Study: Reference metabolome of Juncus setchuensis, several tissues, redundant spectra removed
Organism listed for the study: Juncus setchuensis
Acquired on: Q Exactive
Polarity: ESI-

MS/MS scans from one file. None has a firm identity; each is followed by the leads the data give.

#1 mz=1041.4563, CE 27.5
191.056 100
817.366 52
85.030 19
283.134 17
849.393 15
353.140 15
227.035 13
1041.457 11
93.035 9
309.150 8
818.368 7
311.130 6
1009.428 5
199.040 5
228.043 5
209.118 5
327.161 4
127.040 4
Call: Fragments with one fitting formula: 93.035 C6H5O-, 85.030 C4H5O2-. No confident formula. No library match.

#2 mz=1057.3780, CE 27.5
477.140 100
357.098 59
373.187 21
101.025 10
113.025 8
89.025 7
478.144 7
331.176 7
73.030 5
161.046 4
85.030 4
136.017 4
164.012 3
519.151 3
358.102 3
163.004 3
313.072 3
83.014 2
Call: Fragments with one fitting formula: 113.025 C5H5O3-, 101.025 C4H5O3-, 89.025 C3H5O3-. No confident formula. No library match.

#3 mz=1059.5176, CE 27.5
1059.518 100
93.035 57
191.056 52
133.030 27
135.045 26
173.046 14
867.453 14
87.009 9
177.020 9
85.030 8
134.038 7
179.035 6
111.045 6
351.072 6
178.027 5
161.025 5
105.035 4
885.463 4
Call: Fragments with one fitting formula: 173.046 C7H9O5-, 111.045 C6H7O2-, 93.035 C6H5O-, 87.009 C3H3O3-, 85.030 C4H5O2-. Possible markers: 93.035 (phenolate). No confident formula. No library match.
